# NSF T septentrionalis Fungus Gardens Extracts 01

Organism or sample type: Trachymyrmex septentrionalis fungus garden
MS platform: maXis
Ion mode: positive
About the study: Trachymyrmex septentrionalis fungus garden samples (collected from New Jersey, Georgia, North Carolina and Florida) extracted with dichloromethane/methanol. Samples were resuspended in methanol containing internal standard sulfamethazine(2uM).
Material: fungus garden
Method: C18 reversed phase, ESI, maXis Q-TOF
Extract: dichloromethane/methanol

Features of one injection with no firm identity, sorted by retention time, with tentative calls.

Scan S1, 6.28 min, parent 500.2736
strong (>30%): 337.2733 [C21H37O3+ (loss of C2H7NNaO4P)] 457.2327 [C21H39NaO7P+ (loss of C2H5N)] 473.1913
medium (5-30%): 195.0063 207.1366 255.0756 [C10H17NaO4P+] 321.1666 326.9587 338.2772 357.1385 377.2636 439.2218 [C21H37NaO6P+ (loss of C2H7NO)] 440.2317 458.2439
What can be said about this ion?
Likely the lipid LPE 18:2 (C23H44NO7P, [M+Na]+).

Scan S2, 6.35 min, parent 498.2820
strong (>30%): 313.2722 [C19H37O3+ (loss of C3H8NO6P)] 314.2761
medium (5-30%): 326.2665
weak (<5%): 280.2590 315.2757
Identity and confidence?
The ion is C22H45NO9P+. Class: Glycerophospholipids. This scan alone may not settle the call.

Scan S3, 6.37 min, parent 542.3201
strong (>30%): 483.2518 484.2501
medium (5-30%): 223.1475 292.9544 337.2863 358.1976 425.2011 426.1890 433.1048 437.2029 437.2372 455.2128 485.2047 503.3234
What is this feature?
Ion formula probably C26H50NNaO7P+. This scan alone may not settle the call.

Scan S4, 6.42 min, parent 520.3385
strong (>30%): 184.0735 [C5H15NO4P+]
medium (5-30%): 184.1100 [C6H19NO3P+] 185.0789 225.0436 313.2726 [C19H37O3+] 320.1039 337.2754 [C24H35N+•] 350.9655 425.3424 433.9490 437.2456 502.3150
weak (<5%): 173.9946 [C5H5NO4P+] 240.1081
Which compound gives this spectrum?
Likely the lipid LPC 18:2 (C26H50NO7P, [M+H]+).

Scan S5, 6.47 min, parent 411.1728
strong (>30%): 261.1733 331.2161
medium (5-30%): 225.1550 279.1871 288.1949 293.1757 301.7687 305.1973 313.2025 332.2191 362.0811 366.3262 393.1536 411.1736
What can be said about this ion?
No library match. Candidate ion formulas, none certain: C23H27N2O3S+ (52% of fragment height). Losses from the precursor: SO3 to 331.2161.

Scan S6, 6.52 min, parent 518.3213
strong (>30%): 459.2483 [C21H41NaO7P+ (loss of C3H9N)]
medium (5-30%): 184.0722 313.2715 314.2736 460.2519 461.2543 478.3254
weak (<5%): 240.0969 331.2138 415.2237
What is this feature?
Tentatively the lipid LPC 16:0 (C24H50NO7P, [M+Na]+).

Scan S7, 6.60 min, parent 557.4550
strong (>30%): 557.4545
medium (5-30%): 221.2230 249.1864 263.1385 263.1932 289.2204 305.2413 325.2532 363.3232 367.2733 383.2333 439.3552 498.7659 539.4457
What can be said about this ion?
The ion is C36H61O4+. Much of the strong signal is not assigned to this ion.

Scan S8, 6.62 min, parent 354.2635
strong (>30%): 182.1169 [C10H16NO2+ (loss of C10H20O2)] 183.1016 [C10H15O3+ (loss of C10H21NO)] 200.1273 [C10H18NO3+ (loss of C10H18O)] 296.2917 312.2533 [C18H34NO3+ (loss of C2H2O)]
medium (5-30%): 201.1261 203.1040 224.1130 224.1334 250.0763 289.0897 294.2414 [C18H32NO2+ (loss of C2H4O2)] 312.9466 324.0448
Best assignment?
Ion formula probably C20H36NO4+.

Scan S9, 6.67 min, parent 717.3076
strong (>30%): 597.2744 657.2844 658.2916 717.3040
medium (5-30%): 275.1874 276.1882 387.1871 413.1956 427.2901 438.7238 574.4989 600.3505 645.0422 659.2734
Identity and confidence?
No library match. No formula scored well. Losses from the precursor: C2H4O2 to 657.2844.

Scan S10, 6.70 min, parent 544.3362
strong (>30%): 485.2627 [C23H43NaO7P+ (loss of C3H9N)]
medium (5-30%): 339.2863 [C19H40NaO3+] 486.2637 487.2695 504.3386
weak (<5%): 183.1145 184.0730 194.9973 246.2151 249.0409 257.9823 441.2383 [C21H39NaO6P+ (loss of C5H13NO)] 443.1092 505.1080
Best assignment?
Ion C26H52NNaO7P+, likely [M+Na]+ of C26H52NO7P; structure open. Class: Glycerophospholipids.

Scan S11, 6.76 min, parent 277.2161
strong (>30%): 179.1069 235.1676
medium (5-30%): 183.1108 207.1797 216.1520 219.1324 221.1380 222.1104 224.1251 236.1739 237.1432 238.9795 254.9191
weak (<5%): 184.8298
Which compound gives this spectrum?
The ion is C18H29O2+. This scan alone may not settle the call.

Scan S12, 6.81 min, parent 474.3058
strong (>30%): 211.1331 [C12H19O3+] 229.1438 [C12H21O4+]
medium (5-30%): 193.1212 [C12H17O2+] 212.1316 329.2285 339.1819 357.1891 [C18H29O7+ (loss of C6H15NO)] 424.2637 439.2624
weak (<5%): 368.9031 404.2609 415.2112 457.2775 457.3058
Annotation?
The ion is C24H44NO8+. This scan alone may not settle the call.

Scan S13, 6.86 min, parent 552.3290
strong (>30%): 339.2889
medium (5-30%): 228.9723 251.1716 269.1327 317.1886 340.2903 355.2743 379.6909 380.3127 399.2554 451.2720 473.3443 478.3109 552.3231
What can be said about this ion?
Ion formula probably C26H51NO9P+. This scan alone may not settle the call.

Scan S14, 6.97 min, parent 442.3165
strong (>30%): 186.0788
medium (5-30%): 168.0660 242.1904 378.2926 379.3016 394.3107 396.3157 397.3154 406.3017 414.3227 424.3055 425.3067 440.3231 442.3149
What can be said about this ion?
Ion formula probably C24H44NO6+. Much of the strong signal is not assigned to this ion.

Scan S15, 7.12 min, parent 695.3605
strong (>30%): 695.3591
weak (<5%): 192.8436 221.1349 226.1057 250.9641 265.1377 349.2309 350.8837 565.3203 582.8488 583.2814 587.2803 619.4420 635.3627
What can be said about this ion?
The ion is C34H56NaO13+. This ion alone may not settle the call.
